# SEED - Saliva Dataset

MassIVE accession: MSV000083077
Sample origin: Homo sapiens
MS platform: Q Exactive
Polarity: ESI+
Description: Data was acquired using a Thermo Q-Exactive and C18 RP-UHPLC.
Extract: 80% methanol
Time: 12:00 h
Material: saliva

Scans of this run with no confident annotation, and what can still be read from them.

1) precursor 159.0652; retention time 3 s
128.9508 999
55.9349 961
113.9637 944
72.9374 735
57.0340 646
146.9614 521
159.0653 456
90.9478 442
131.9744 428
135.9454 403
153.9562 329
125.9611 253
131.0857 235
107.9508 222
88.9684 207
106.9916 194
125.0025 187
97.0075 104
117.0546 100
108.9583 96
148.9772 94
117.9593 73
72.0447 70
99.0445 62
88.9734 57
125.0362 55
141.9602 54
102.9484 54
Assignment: Best ion formula, uncertain: C7H11O4+. This scan alone may not settle the call. Some main peaks are unassigned, so the spectrum may be mixed.

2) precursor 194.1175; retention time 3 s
194.1175 999 C11H16NO2+ precursor
135.0441 602 C8H7O2+
58.0656 173 C3H8N+
136.0474 33
107.0490 30 C7H7O+
138.0660 26
Assignment: [M]+ of C11H16NO2; best candidate, uncertain: (4-carboxyphenyl)methyl-trimethylazanium, C[N+](C)(C)Cc1ccc(C(=O)O)cc1.
Possible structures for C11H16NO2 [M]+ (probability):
  (4-carboxyphenyl)methyl-trimethylazanium, C[N+](C)(C)Cc1ccc(C(=O)O)cc1: 0.57
  (3-carboxyphenyl)methyl-trimethylazanium, C[N+](C)(C)Cc1cccc(C(=O)O)c1: 0.06
  other: 0.37

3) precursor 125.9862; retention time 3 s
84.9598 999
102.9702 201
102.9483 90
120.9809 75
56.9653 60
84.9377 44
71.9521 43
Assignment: Probably not a sample metabolite as such: calcium adduct ion, CaC3H4NO2+.

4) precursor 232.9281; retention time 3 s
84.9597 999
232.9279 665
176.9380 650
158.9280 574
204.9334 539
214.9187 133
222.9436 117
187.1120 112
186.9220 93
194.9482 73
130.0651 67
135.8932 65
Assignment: Likely inorganic or metal-containing ion.

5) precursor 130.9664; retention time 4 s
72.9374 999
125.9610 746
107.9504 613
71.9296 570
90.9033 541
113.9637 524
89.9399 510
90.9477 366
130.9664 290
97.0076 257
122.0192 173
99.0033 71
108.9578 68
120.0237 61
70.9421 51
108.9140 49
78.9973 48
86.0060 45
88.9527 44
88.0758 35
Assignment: Probably not a sample metabolite as such: iron adduct ion, FeC2H5NO2+.

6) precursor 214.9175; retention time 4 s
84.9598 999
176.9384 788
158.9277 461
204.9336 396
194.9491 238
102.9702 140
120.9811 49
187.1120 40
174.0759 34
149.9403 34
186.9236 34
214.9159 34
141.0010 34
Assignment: Likely inorganic or metal-containing ion.

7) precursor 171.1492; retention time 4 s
171.1493 999 C9H19N2O+ precursor
89.0710 904 C3H9N2O+
148.9772 871
72.0447 676 C3H6NO+
130.9662 371
83.0857 180 C6H11+
89.9398 170
125.9610 126
107.9507 122
55.0547 61 C4H7+
147.9696 49
148.0186 42
139.8415 28
Assignment: [M+H]+ of C9H18N2O; best candidate, uncertain: 3-Cyclohexyl-1,1-dimethylurea, CN(C)C(=O)NC1CCCCC1.
Possible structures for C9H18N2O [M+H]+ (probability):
  3-Cyclohexyl-1,1-dimethylurea, CN(C)C(=O)NC1CCCCC1: 0.60
  other: 0.40

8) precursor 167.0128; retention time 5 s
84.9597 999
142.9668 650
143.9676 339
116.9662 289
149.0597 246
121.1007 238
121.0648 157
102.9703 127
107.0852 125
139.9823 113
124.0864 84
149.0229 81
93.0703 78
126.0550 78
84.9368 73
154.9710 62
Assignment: Likely inorganic or metal-containing ion.

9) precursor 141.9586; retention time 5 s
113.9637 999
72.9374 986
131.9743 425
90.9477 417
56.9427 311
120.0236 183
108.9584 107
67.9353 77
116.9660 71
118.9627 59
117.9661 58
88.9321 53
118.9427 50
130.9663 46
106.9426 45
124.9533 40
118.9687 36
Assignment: Likely inorganic or metal-containing ion.

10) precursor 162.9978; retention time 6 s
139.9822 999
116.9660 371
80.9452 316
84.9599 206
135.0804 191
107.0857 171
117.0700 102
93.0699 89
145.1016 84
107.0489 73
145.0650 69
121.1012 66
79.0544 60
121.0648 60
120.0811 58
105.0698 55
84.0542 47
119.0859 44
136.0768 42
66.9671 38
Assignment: Likely inorganic or metal-containing ion.

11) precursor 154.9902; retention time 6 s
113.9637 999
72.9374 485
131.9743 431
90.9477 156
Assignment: Likely inorganic or metal-containing ion.

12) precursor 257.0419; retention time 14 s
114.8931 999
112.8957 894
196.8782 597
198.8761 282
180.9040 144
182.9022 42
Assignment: Likely inorganic or metal-containing ion.

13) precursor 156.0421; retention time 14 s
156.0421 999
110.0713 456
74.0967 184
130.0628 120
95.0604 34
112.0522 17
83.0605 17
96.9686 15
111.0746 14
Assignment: Likely inorganic or metal-containing ion. This scan alone may not settle the call.

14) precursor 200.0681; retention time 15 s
140.9946 999 C4H6KO3+
200.0672 669 C7H15KNO3+ precursor
116.8908 493
114.8931 362
70.0655 181 C4H8N+
182.1177 151
62.9819 98
165.0855 93
106.0905 92
114.8685 87
80.0113 86
Assignment: Ion C7H15KNO3+, likely [M+K]+ of C7H15NO3; structure open. Another ion of the same compound would help confirm this.

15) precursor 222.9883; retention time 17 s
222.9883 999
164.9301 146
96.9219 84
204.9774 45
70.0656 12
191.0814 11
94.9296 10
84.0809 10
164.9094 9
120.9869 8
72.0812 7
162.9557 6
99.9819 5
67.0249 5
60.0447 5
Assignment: Likely inorganic or metal-containing ion.

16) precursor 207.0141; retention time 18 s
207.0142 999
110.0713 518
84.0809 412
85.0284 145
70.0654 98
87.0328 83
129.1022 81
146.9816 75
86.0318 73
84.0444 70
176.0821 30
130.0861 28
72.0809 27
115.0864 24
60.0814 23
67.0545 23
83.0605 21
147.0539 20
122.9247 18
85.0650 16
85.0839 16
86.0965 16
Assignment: Not annotated.

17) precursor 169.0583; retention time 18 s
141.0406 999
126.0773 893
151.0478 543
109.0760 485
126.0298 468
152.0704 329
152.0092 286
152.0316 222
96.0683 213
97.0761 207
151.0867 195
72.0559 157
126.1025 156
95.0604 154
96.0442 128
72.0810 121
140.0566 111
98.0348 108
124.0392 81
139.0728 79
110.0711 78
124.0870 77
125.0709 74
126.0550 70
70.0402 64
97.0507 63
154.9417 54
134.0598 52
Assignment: [M+Na]+ of C5H10N2O3, probably Glutamine, NC(=O)CCC(N)C(=O)O.

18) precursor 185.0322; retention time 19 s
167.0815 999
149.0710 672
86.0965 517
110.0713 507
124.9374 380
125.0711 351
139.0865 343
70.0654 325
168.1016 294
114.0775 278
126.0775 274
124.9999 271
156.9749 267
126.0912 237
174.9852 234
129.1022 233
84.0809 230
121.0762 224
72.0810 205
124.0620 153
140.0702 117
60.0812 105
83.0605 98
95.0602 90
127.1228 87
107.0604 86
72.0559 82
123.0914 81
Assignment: Ion formula C5H10KN2O3+; adduct and structure open. Another ion of the same compound would help confirm this. Some main peaks are unassigned, so the spectrum may be mixed.

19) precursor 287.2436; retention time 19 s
100.0757 999 C5H10NO+ (*CCCNC(C)=O)
171.1491 984 C9H19N2O+ (*CCCCNCCCNC(C)=O)
287.2444 225 C14H31N4O2+ precursor
70.0653 55 C4H8N+
269.2334 48 C14H29N4O+
172.1530 43
96.9219 40
84.0809 35
175.1187 33
Assignment: [M+H]+ of C14H30N4O2, probably N1,N12-Diacetylspermine, CC(=O)NCCCNCCCCNCCCNC(C)=O. Class: Carboximidic acids and derivatives.
Possible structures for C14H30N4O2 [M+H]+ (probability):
  N1,N12-Diacetylspermine, CC(=O)NCCCNCCCCNCCCNC(C)=O: 0.73
  other: 0.27
